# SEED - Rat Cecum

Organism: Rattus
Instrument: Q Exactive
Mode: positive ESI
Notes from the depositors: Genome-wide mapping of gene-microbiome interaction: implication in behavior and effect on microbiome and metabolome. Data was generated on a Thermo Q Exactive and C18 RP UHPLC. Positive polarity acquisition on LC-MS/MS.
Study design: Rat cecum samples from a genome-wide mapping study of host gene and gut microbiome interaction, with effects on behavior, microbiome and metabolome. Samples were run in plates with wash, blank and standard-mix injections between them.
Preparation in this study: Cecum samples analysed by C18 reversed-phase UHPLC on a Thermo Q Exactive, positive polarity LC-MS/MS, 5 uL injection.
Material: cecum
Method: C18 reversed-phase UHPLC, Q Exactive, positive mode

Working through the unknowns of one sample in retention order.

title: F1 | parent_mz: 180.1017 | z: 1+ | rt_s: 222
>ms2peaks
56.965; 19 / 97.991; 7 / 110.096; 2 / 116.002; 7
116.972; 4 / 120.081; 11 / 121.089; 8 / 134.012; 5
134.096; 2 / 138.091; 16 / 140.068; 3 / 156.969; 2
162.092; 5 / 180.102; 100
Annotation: Composition C10H14NO2+; not identified further.

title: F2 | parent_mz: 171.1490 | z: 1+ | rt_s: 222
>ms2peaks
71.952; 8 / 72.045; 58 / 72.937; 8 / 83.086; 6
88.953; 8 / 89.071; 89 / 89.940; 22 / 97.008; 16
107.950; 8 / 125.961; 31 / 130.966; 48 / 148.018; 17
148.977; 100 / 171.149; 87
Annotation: Tentative composition C9H19N2O+.

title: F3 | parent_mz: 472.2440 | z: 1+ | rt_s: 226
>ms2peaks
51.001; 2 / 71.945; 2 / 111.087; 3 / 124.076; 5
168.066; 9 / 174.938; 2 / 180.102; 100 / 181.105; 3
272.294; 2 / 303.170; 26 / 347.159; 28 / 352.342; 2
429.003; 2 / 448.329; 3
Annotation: Small ions: 124.076 C7H10NO+. Candidate ion formulas, none certain: C25H34N3O6+ (score 0.30, explains 60%).

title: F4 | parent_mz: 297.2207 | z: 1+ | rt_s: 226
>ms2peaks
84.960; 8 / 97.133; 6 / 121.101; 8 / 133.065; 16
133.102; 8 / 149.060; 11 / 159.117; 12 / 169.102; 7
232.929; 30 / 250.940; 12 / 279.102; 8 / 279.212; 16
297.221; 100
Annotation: Tentative composition C21H29O+.

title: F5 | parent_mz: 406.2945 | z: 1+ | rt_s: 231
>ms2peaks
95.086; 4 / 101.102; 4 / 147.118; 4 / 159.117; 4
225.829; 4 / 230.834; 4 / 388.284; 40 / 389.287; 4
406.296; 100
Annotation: Likely formula C24H39NO4 ([M+H]+, ion C24H40NO4+). Estimated probability 0.83.
Peaks: 406.296: C24H40NO4+ (precursor); 388.284: C24H38NO3+ loss of H2O; 159.117: C12H15+; 147.118: C11H15+; 95.086: C7H11+
Chance of each structure for C24H39NO4 [M+H]+: CC(CCC(=O)O)C1CCC2C3NC(=O)CC4CC(O)CCC4(C)C3CCC12C (14%); CC(CCC(=O)O)C1CCC2C3C(=NO)CC4CC(O)CCC4(C)C3CCC12C (10%); CC(CCC(=O)O)C1CCC2C3CCC4CC(O)CCC4(C)C3CC(=O)NC12C (4%); other (72%)

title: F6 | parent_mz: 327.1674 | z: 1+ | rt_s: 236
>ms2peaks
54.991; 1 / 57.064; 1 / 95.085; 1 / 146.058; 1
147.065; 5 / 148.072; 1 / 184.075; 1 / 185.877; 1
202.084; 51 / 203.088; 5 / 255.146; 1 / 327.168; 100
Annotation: Tentative composition C17H24N2NaO3+. Estimated probability 0.69.
Peaks: 327.168: C17H24N2NaO3+ (precursor); 202.084: C10H13NNaO2+

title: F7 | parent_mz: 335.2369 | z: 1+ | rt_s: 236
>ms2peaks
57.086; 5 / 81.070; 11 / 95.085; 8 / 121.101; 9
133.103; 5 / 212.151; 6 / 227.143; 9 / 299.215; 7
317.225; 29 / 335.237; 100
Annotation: Tentative composition C24H31O+.

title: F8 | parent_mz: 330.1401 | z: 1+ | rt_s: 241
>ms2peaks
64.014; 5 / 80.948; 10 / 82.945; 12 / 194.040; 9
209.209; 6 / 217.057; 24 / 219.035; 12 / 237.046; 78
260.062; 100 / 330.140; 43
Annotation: Likely formula C6H8N2O3 ([2M+NH4]+, ion C12H20N5O6+). Likely class: Diazines. This ion alone may not settle the call. Estimated probability 0.88.
Peaks: 330.140: C12H20N5O6+ (precursor); 260.062: C7H10N5O6+ loss of C5H10; 219.035: C5H7N4O6+; 217.057: C6H9N4O5+; 194.040: C4H8N3O6+

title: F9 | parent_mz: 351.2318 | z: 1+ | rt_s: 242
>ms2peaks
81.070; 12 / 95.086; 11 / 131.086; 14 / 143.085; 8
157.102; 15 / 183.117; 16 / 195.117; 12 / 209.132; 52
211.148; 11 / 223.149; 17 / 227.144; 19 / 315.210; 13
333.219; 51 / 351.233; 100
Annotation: Tentative composition C24H31O2+. Estimated probability 0.73.
Peaks: 351.233: C24H31O2+ (precursor); 315.210: C24H27+ loss of 2 H2O; 227.144: C16H19O+; 223.149: C17H19+; 211.148: C16H19+; 209.132: C16H17+; 195.117: C15H15+; 183.117: C14H15+; 157.102: C12H13+; 143.085: C11H11+; 131.086: C10H11+; 95.086: C7H11+; 81.070: C6H9+
Chance of each structure for C24H34O4 [M+H-2H2O]+: 12alpha-hydroxy-3-oxochola-4,6-dien-24-oate, CC(CCC(=O)O)C1CCC2C3C=CC4=CC(=O)CCC4(C)C3CC(O)C12C (14%); other (86%)

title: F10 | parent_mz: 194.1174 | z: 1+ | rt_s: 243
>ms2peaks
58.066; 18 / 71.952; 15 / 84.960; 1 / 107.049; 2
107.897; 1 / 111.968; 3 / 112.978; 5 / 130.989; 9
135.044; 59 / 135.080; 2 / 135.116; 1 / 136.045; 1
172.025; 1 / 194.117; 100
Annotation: Likely formula C11H16NO2 ([M]+, ion C11H16NO2+). Estimated probability 0.81.
Peaks: 194.117: C11H16NO2+ (precursor); 135.044: C8H7O2+ loss of C3H9N; 58.066: C3H8N+
Chance of each structure for C11H16NO2 [M]+: (4-carboxyphenyl)methyl-trimethylazanium, C[N+](C)(C)Cc1ccc(C(=O)O)cc1 (48%); (3-carboxyphenyl)methyl-trimethylazanium, C[N+](C)(C)Cc1cccc(C(=O)O)c1 (3%); other (49%)

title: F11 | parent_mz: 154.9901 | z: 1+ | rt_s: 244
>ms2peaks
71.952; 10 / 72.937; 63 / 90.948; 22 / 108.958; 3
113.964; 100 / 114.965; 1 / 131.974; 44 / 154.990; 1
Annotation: Reads as inorganic or metal-containing ion. Estimated probability 0.80.

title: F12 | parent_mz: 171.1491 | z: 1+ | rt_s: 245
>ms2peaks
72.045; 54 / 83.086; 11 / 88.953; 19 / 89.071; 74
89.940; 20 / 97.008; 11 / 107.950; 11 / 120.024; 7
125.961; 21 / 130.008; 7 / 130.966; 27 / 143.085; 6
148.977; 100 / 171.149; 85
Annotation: Tentative composition C9H19N2O+.

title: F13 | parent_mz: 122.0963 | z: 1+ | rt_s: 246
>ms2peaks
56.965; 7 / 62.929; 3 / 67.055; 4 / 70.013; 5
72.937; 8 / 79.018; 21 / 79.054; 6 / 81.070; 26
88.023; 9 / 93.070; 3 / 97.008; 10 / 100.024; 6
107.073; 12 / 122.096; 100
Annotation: Composition C8H12N+; not identified further.

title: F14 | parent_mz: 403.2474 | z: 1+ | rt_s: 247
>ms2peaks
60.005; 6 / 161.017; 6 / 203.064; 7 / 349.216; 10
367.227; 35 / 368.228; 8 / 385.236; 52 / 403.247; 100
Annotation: Tentatively Gamabufotalin, CC12CCC(O)CC1CCC1C2C(O)CC2(C)C(c3ccc(=O)oc3)CCC12O or a related isomer (C24H34O5, [M+H]+). Likely class: Steroids and steroid derivatives. Estimated probability 0.66.
Peaks: 403.247: C24H35O5+ (precursor); 385.236: C24H33O4+ loss of H2O; 367.227: C24H31O3+ loss of 2 H2O; 349.216: C24H29O2+ loss of 3 H2O
Chance of each structure for C24H34O5 [M+H]+: Gamabufotalin, CC12CCC(O)CC1CCC1C2C(O)CC2(C)C(c3ccc(=O)oc3)CCC12O (39%); Telocinobufagin, CC12CCC(O)CC1(O)CCC1C2CCC2(C)C(c3ccc(=O)oc3)CCC12O (16%); CC12CCC(O)CC1CCC1C2(O)CCC2(C)C(c3ccc(=O)oc3)CCC12O (6%); Bufogenin B, CC12CCC(O)CC1CCC1C2CCC2(C)C(c3ccc(=O)oc3)C(O)CC12O (3%); 12alpha-hydroxybufalin, CC12CCC(O)CC1CCC1C2CC(O)C2(C)C(c3ccc(=O)oc3)CCC12O (3%); other (33%)

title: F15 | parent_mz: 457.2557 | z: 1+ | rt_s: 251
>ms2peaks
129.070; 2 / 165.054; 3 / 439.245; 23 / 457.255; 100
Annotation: Likely formula C25H38O6 ([M+Na]+, ion C25H38NaO6+). Estimated probability 0.73.
Peaks: 457.255: C25H38NaO6+ (precursor); 439.245: C25H36NaO5+ loss of H2O; 165.054: C9H9O3+; 129.070: C10H9+

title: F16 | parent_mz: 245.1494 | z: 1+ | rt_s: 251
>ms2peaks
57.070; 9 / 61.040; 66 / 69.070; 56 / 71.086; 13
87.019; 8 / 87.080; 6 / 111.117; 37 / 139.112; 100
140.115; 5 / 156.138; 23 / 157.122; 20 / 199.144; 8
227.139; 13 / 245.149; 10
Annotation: [M+H]+ of C11H20N2O4; best candidate, uncertain: 2-(carbamoylcarbamoyl)-2-ethyl-3-methylhexanoic acid, CCCC(C)C(CC)(C(=O)O)C(=O)NC(N)=O. Likely class: Carboxylic acids and derivatives. Estimated probability 0.67.
Peaks: 245.149: C11H21N2O4+ (precursor); 227.139: C11H19N2O3+ loss of H2O; 199.144: C10H19N2O2+ loss of CH2O2; 157.122: C9H17O2+ loss of C2H4N2O2; 156.138: C9H18NO+ loss of C2H3NO3; 139.112: C9H15O+; 111.117: C8H15+; 87.080: C5H11O+; 87.019: C2H3N2O2+; 71.086: C5H11+; 69.070: C5H9+; 57.070: C4H9+
Chance of each structure for C11H20N2O4 [M+H]+: 2-(carbamoylcarbamoyl)-2-ethyl-3-methylhexanoic acid, CCCC(C)C(CC)(C(=O)O)C(=O)NC(N)=O (67%); other (33%)

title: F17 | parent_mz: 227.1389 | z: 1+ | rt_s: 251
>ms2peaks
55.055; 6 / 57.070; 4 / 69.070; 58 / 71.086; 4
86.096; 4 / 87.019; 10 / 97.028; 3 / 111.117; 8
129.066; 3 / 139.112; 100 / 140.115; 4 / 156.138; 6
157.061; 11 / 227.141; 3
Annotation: [M+H]+ of C11H18N2O3; best candidate, uncertain: pentobarbital, CCCC(C)C1(CC)C(=O)NC(=O)NC1=O. Estimated probability 0.66.
Peaks: 227.141: C11H19N2O3+ (precursor); 157.061: C6H9N2O3+ loss of C5H10; 156.138: C9H18NO+ loss of C2HNO2; 139.112: C9H15O+ loss of C2H4N2O2; 111.117: C8H15+; 87.019: C2H3N2O2+; 69.070: C5H9+; 55.055: C4H7+
Chance of each structure for C11H18N2O3 [M+H]+: pentobarbital, CCCC(C)C1(CC)C(=O)NC(=O)NC1=O (66%); Amobarbital, CCC1(CCC(C)C)C(=O)N=C(O)NC1=O (20%); other (14%)

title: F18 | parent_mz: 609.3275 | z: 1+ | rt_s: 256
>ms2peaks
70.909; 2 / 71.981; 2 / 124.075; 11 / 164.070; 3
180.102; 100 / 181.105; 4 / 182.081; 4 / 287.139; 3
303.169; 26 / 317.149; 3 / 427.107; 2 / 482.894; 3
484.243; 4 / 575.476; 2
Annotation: Likely formula C33H44N4O7 ([M+H]+, ion C33H45N4O7+). Estimated probability 0.86.
Peaks: 484.243: C26H34N3O6+; 303.169: C17H23N2O3+; 180.102: C10H14NO2+; 124.075: C7H10NO+
Chance of each structure for C33H44N4O7 [M+H]+: CCC1=C(C)C(Cc2[nH]c(Cc3[nH]c(CC4NC(=O)C(C)=C4CCO)c(C)c3CCC(=O)O)c(CCC(=O)O)c2C)NC1=O (30%); CC=C1C(=O)NC(Cc2[nH]c(Cc3[nH]c(=CC4NC(=O)C(C)C4CC)c(=CO)c3CCC(=O)O)c(CCC(=O)O)c2C)C1C (4%); CCC1C(=O)NC(Cc2[nH]c(Cc3[nH]c(C=C4NC(=O)C(C)C4CC)c(C)c3CCC(=O)O)c(CCC(=O)O)c2C)C1=CO (4%); other (62%)

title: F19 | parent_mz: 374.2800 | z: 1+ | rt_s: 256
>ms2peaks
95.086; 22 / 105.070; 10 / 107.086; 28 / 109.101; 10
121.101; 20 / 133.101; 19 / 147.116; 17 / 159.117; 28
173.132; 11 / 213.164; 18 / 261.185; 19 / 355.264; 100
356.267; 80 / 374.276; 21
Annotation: Small ions: 173.132 C13H17+, 159.117 C12H15+, 147.116 C11H15+, 133.101 C10H13+, 121.101 C9H13+, 109.101 C8H13+, 107.086 C8H11+, 105.070 C8H9+, 95.086 C7H11+.

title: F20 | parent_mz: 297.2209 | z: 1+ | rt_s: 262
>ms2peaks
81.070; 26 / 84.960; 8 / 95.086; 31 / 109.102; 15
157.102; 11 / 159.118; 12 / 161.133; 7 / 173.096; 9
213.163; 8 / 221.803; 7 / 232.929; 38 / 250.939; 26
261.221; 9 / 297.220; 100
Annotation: Composition C21H29O+; not identified further. Estimated probability 0.94.
Peaks: 297.220: C21H29O+ (precursor); 213.163: C16H21+ loss of C5H8O; 173.096: C12H13O+; 161.133: C12H17+; 159.118: C12H15+; 157.102: C12H13+; 109.102: C8H13+; 95.086: C7H11+; 81.070: C6H9+
Chance of each structure: 16-Dehydropregnenolone, CC(=O)C1=CCC2C3CC=C4CC(O)CCC4(C)C3CCC12C as [M+H-H2O]+ (14%); CC(=O)C1=CCC2C3=CC=C4CCCCC4(C)C3CCC12C as [M+H]+ (10%); CC(O)C1CCC2C3C(=O)C=C4CC(O)CCC4(C)C3CCC12C as [M+H-2H2O]+ (4%); CC=C1C(=O)CC2C3CC=C4CC(O)CCC4(C)C3CCC12C as [M+H-H2O]+ (3%); other (69%)

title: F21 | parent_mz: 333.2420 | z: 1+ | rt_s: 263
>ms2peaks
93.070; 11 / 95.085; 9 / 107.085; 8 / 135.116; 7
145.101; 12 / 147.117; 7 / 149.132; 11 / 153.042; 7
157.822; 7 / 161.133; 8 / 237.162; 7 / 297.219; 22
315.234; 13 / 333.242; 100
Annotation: Composition C21H33O3+; not identified further. Likely class: Steroids and steroid derivatives. Estimated probability 1.00.
Peaks: 333.242: C21H33O3+ (precursor); 161.133: C12H17+; 149.132: C11H17+; 147.117: C11H15+; 145.101: C11H13+; 135.116: C10H15+; 107.085: C8H11+; 95.085: C7H11+; 93.070: C7H9+
Chance of each structure for C21H32O3 [M+H]+: 17alpha-hydroxypregnenolone, CC(=O)C1(O)CCC2C3CC=C4CC(O)CCC4(C)C3CCC21C (14%); Alfaxalone, CC(=O)C1CCC2C3CCC4CC(O)CCC4(C)C3C(=O)CC12C (13%); oxymetholone, CC12CC(=CO)C(=O)CC1CCC1C2CCC2(C)C1CCC2(C)O (10%); CC(=O)C1CCC2C3CCC4CCC(O)CC4(C)C3C(=O)CC12C (4%); CC12CCC(O)CC1CCC1C2CCC2(C)C(C(=O)C=O)CCC12 (4%); other (55%)

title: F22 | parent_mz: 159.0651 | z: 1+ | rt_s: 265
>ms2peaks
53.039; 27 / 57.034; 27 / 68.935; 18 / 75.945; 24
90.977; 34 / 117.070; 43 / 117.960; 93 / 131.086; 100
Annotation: Reads as inorganic or metal-containing ion. A better scan would help confirm this. Estimated probability 0.78.

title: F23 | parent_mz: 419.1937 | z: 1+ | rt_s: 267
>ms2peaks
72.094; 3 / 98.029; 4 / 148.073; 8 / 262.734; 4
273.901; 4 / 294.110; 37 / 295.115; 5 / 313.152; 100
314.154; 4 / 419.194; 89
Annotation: Tentative composition C23H28N2NaO4+. Estimated probability 0.64.
Peaks: 419.194: C23H28N2NaO4+ (precursor); 313.152: C16H22N2NaO3+; 294.110: C16H17NNaO3+; 148.073: C7H11NNaO+

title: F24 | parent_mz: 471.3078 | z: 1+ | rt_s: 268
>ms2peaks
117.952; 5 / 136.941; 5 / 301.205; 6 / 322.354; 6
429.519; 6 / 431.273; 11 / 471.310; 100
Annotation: Tentative composition C29H43O5+. A better scan would help confirm this.

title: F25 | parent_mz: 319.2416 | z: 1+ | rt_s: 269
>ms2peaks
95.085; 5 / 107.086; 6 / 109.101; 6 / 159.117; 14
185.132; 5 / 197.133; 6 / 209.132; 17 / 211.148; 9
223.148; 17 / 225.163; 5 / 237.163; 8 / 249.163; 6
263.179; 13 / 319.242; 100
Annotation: Tentative composition C24H31+. Estimated probability 0.77.
Peaks: 319.242: C24H31+ (precursor); 263.179: C20H23+ loss of C4H8; 249.163: C19H21+ loss of C5H10; 237.163: C18H21+ loss of C6H10; 225.163: C17H21+ loss of C7H10; 223.148: C17H19+ loss of C7H12; 211.148: C16H19+; 209.132: C16H17+; 197.133: C15H17+; 185.132: C14H17+; 159.117: C12H15+; 109.101: C8H13+; 107.086: C8H11+; 95.085: C7H11+

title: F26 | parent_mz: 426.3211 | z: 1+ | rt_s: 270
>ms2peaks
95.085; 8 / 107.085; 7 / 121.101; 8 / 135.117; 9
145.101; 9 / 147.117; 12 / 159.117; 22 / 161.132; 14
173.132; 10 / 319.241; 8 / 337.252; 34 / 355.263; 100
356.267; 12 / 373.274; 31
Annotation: [M+NH4]+ of C24H40O5, probably Muricholic acid, CC(CCC(=O)O)C1CCC2C3C(O)C(O)C4CC(O)CCC4(C)C3CCC12C. Estimated probability 0.73.
Peaks: 373.274: C24H37O3+ loss of 2 H2O + NH3; 355.263: C24H35O2+ loss of H9NO3; 337.252: C24H33O+ loss of H11NO4; 173.132: C13H17+; 161.132: C12H17+; 159.117: C12H15+; 147.117: C11H15+; 145.101: C11H13+; 135.117: C10H15+; 121.101: C9H13+; 107.085: C8H11+; 95.085: C7H11+
Chance of each structure for C24H40O5 [M+NH4]+: Muricholic acid, CC(CCC(=O)O)C1CCC2C3C(O)C(O)C4CC(O)CCC4(C)C3CCC12C (73%); CC(CCC(=O)O)C1CCC2C3C(O)CC4CC(O)CCC4(C)C3C(O)CC12C (5%); other (22%)

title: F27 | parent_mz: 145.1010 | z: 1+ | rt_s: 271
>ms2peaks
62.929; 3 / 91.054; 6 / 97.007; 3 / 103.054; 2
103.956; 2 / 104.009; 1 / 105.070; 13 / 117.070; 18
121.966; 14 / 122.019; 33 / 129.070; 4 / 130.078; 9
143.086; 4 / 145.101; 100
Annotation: Composition C11H13+; not identified further.

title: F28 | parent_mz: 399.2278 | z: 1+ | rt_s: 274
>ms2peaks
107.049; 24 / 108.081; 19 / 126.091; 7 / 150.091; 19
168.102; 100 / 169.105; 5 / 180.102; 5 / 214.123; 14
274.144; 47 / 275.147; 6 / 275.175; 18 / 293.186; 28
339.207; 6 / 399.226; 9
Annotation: Likely formula C23H30N2O4 ([M+H]+, ion C23H31N2O4+). Estimated probability 0.84.
Peaks: 399.226: C23H31N2O4+ (precursor); 339.207: C21H27N2O2+ loss of C2H4O2; 293.186: C16H25N2O3+; 275.175: C16H23N2O2+; 274.144: C16H20NO3+; 214.123: C14H16NO+; 180.102: C10H14NO2+; 168.102: C9H14NO2+; 150.091: C9H12NO+; 126.091: C7H12NO+; 108.081: C7H10N+; 107.049: C7H7O+

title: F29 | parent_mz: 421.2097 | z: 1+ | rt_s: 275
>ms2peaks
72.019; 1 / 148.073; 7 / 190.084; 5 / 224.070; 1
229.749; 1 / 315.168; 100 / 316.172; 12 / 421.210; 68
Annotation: Likely formula C23H30N2O4 ([M+Na]+, ion C23H30N2NaO4+). Estimated probability 0.76.
Peaks: 421.210: C23H30N2NaO4+ (precursor); 315.168: C16H24N2NaO3+; 190.084: C9H13NNaO2+; 148.073: C7H11NNaO+
